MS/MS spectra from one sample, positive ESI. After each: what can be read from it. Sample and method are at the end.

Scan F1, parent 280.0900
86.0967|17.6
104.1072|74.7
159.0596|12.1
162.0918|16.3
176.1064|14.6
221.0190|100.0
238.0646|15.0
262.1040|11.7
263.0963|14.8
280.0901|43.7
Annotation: Low-mass fragments fit 86.0967 C5H12N+. Often a marker: 86.0967 (leucine or isoleucine immonium); isomers are possible. RT = 0.6 min

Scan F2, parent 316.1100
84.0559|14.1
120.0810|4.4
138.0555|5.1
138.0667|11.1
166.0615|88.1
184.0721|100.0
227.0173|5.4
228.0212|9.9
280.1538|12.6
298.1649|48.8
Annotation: Low-mass fragments fit 138.0667 C6H8N3O+, 138.0555 C7H8NO2+, 84.0559 C3H6N3+. RT = 1.5 min

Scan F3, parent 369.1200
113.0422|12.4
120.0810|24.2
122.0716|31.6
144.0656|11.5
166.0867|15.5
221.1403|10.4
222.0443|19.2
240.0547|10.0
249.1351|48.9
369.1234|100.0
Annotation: Low-mass fragments fit 166.0867 C9H12NO2+, 144.0656 C6H10NO3+, 122.0716 C6H8N3+, 120.0810 C8H10N+. Often a marker: 120.0810 (phenylalanine immonium); isomers are possible. RT = 1.5 min

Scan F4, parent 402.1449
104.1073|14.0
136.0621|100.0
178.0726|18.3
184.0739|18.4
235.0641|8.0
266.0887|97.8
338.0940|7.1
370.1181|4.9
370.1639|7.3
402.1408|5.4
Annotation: Low-mass fragments fit 136.0621 C5H6N5+, 104.1073 C5H14NO+. Often a marker: 136.0621 (protonated adenine); isomers are possible. Candidate ion formulas, none certain: C15H24N5O6S+ (score 0.20, explains 89%). RT = 2.3 min

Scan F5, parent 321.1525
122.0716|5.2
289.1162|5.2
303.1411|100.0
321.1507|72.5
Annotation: Neutral losses: H2O to 303.1411. Low-mass fragments fit 122.0716 C6H8N3+. Candidate ion formulas, none certain: C12H26NaO8+ (score 0.39, explains 57%); C18H25O3S+ (score 0.23, explains 57%). RT = 2.7 min

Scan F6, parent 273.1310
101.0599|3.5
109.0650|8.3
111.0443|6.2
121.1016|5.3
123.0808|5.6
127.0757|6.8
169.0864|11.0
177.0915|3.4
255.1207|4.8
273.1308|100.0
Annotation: Neutral losses: H2O to 255.1207. Candidate ion formulas, none certain: C11H22NaO6+ (score 0.64, explains 100%). The first would be C11H22O6 as [M+Na]+. If C11H22NaO6+: fragments: 169.0864 C9H13O3+, 127.0757 C7H11O2+, 123.0808 C8H11O+, 121.1016 C9H13+, 111.0443 C6H7O2+, 109.0650 C7H9O+. RT = 3.5 min

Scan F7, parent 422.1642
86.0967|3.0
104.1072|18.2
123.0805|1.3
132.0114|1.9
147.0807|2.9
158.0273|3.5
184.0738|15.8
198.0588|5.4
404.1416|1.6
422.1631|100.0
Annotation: Low-mass fragments fit 123.0805 C8H11O+, 104.1072 C5H14NO+, 86.0967 C5H12N+. Often a marker: 104.1072 (choline); isomers are possible. Candidate ion formulas, none certain: C21H28NO6S+ (score 0.16, explains 86%). RT = 4.0 min

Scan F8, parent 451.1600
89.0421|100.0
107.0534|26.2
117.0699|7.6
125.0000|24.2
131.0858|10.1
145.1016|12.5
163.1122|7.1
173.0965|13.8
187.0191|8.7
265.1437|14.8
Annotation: Low-mass fragments fit 163.1122 C11H15O+, 145.1016 C11H13+, 131.0858 C10H11+, 117.0699 C9H9+. RT = 5.3 min

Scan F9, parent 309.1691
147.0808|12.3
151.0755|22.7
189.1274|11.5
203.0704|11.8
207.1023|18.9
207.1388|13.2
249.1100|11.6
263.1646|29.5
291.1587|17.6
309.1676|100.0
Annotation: Neutral losses: H2O to 291.1587, CH2O2 to 263.1646. Candidate ion formulas, none certain: C17H25O5+ (score 0.90, explains 86%). If C17H25O5+: fragment formulas: 291.1587 C17H23O4+, 263.1646 C16H23O3+, 207.1023 C12H15O3+, 151.0755 C9H11O2+. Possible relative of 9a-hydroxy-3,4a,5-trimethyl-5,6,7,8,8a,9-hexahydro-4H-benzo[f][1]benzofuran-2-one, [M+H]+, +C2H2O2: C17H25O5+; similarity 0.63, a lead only. RT = 5.7 min

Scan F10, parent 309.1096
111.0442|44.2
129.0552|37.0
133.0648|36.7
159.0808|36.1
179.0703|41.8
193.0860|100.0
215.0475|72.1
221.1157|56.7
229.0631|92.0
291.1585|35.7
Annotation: Low-mass fragments fit 129.0552 C6H9O3+, 111.0442 C6H7O2+. Candidate ion formulas, none certain: C12H22O7P+ (score 0.18, explains 81%). RT = 5.8 min

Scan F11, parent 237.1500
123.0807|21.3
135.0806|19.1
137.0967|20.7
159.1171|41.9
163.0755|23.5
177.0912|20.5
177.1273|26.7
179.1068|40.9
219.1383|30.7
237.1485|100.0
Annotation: Assigned ions: 219.1383 C14H19O2+, 179.1068 C11H15O2+, 177.1273 C12H17O+, 163.0755 C10H11O2+, 159.1171 C12H15+, 123.0807 C8H11O+. Ion C14H21O3+, likely [M+H]+ of C14H20O3; structure open. RT = 5.8 min.
Candidates for C14H20O3 [M+H]+, with the chance of each: CC(=O)C=C(C)C12OOC(C=C1C)CC2(C)C, p=0.39; CC(=O)C=C(C)C12OC1(C)C1OC1CC2(C)C, p=0.07; CC(=O)C=CC12OC1(C)C1(CCC2(C)C)CO1, p=0.05; not listed, p=0.49

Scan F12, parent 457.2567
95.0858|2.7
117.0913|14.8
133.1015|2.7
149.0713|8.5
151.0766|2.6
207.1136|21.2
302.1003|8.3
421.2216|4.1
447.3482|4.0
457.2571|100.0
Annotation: Ion formula probably C25H38NaO6+. This ion alone may not settle the call. RT = 5.8 min

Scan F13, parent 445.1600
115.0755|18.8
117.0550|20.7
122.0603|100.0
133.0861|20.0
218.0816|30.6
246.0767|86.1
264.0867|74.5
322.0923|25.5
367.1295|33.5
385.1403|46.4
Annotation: Low-mass fragments fit 133.0861 C6H13O3+, 122.0603 C7H8NO+, 117.0550 C5H9O3+, 115.0755 C6H11O2+. Often a marker: 133.0861 (polyethylene glycol unit); isomers are possible. Candidate ion formulas, none certain: C22H25N2O8+ (score 0.10, explains 88%). RT = 5.9 min

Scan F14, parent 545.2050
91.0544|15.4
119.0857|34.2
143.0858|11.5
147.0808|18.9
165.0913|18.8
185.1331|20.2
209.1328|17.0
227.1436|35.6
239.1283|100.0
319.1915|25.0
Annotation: Candidate ion formulas, none certain: C25H37O11S+ (score 0.61, explains 96%). The first would be C25H36O11S as [M+H]+. If C25H37O11S+: main product ions: 319.1915 C19H27O4+, 239.1283 C13H19O4+, 227.1436 C16H19O+, 185.1331 C14H17+, 147.0808 C10H11O+, 119.0857 C9H11+. RT = 6.2 min

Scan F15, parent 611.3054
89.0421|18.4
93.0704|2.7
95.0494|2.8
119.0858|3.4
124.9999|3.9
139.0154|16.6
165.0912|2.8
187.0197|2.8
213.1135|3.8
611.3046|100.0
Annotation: Low-mass fragments fit 119.0858 C9H11+, 95.0494 C6H7O+, 93.0704 C7H9+. RT = 6.4 min

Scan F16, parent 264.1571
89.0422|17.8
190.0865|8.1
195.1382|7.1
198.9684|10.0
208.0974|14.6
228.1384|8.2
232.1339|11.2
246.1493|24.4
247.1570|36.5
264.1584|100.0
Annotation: Composition C13H23NNaO3+; not identified further. This ion alone may not settle the call. RT = 6.4 min

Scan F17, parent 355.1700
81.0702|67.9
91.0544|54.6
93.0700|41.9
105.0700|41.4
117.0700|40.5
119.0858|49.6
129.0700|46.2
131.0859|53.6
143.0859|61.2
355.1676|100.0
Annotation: Ion formula probably C20H28KO3+. RT = 6.7 min

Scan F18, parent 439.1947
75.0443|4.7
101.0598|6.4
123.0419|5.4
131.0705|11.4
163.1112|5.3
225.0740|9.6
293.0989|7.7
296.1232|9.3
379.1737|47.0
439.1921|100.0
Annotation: Neutral losses: C2H4O2 to 379.1737. Ion formula probably C20H32NaO9+. RT = 7.2 min

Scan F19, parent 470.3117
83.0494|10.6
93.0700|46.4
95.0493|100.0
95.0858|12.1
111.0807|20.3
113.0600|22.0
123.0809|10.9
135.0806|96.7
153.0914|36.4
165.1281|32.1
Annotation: Ion C25H44NO7+, likely [M+NH4]+ of C25H40O7; structure open. RT = 7.7 min

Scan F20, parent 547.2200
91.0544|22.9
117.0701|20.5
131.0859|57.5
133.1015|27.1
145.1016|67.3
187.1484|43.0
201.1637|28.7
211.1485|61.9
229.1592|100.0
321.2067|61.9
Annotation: Assigned ions: 321.2067 C19H29O4+, 229.1592 C16H21O+, 211.1485 C16H19+, 145.1016 C11H13+. Tentatively the lipid SQMG 16:5 (C25H38O11S, [M+H]+). RT = 7.8 min

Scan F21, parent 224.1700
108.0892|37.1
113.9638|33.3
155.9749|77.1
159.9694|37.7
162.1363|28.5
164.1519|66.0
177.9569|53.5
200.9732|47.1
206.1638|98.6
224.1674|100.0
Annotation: No confident match or formula. RT = 8.0 min

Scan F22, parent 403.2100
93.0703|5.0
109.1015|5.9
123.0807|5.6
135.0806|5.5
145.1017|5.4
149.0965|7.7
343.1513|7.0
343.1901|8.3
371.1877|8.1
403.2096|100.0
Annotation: Neutral losses: C2H4O2 to 343.1901. Ion formula probably C21H32NaO6+. RT = 8.3 min

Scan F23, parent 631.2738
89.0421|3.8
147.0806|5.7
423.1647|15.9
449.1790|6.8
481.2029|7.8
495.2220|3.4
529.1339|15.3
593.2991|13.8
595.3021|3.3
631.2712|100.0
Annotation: Ion formula probably C31H44NaO12+. RT = 8.3 min

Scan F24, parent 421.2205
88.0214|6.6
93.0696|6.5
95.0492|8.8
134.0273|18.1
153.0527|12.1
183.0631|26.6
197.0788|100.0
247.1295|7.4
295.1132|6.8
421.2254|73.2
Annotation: Low-mass fragments fit 95.0492 C6H7O+, 93.0696 C7H9+. RT = 8.5 min

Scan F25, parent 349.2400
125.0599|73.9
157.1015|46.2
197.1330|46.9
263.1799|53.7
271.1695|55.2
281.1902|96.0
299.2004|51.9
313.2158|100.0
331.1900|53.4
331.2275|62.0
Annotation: Low-mass fragments fit 157.1015 C12H13+, 125.0599 C7H9O2+. RT = 8.7 min

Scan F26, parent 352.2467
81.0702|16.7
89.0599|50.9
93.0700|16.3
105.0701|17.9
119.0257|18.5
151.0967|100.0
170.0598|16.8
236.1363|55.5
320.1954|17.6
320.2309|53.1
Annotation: Low-mass fragments fit 151.0967 C6H15O4+, 105.0701 C8H9+, 93.0700 C7H9+, 89.0599 C4H9O2+, 81.0702 C6H9+. Often a marker: 89.0599 (polyethylene glycol unit); isomers are possible. RT = 8.8 min

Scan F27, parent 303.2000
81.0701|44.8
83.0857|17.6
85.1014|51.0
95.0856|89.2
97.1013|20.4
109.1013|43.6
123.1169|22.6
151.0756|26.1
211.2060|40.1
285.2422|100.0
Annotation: Low-mass fragments fit 123.1169 C9H15+, 109.1013 C8H13+, 97.1013 C7H13+, 95.0856 C7H11+, 85.1014 C6H13+, 83.0857 C6H11+, 81.0701 C6H9+. RT = 9.6 min

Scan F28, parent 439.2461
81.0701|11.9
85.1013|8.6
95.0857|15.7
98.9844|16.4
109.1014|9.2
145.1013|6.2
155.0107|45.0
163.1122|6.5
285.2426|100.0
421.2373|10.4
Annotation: Tentatively the lipid LPG 14:0 (C20H41O9P, [M+H-H2O]+). RT = 9.6 min

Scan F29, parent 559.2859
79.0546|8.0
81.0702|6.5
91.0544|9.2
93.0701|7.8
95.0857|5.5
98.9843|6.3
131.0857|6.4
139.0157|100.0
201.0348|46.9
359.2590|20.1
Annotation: Fragments: 359.2590 C23H35O3+, 139.0157 C3H8O4P+, 91.0544 C7H7+, 79.0546 C6H7+. Ion formula probably C28H48O7PS+. RT = 9.7 min

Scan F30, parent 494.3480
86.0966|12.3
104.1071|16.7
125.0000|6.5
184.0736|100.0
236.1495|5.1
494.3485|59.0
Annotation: Low-mass fragments fit 104.1071 C5H14NO+, 86.0966 C5H12N+. Often a marker: 104.1071 (choline); isomers are possible. RT = 9.8 min

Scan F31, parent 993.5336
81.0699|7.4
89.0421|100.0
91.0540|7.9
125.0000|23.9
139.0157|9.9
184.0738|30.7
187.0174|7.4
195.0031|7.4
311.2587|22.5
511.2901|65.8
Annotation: Low-mass fragments fit 91.0540 C7H7+, 81.0699 C6H9+. RT = 9.9 min

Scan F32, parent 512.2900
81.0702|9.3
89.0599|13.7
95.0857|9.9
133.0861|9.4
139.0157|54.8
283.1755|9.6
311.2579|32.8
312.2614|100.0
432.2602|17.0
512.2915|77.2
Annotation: Low-mass fragments fit 133.0861 C6H13O3+, 95.0857 C7H11+, 89.0599 C4H9O2+, 81.0702 C6H9+. RT = 9.9 min

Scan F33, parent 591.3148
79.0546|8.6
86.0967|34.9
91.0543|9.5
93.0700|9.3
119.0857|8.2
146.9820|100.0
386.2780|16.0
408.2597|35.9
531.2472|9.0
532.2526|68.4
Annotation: Ion formula probably C28H43N6O8+. The call may need more than this one scan. RT = 9.9 min

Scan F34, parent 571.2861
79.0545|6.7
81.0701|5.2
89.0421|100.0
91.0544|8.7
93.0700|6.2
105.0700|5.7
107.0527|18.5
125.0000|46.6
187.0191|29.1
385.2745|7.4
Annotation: Low-mass fragments fit 105.0700 C8H9+, 93.0700 C7H9+, 91.0544 C7H7+, 81.0701 C6H9+, 79.0545 C6H7+. RT = 10.0 min

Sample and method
Organism or sample type: Pseudo-nitzschia delicatissima
Instrument: Q-Exactive
Preparation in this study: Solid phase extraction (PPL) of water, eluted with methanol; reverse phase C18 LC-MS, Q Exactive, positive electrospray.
Extract: unfiltered
Material: culture dissolved organic matter
Data set: Pseudonitzschia Metabolomes
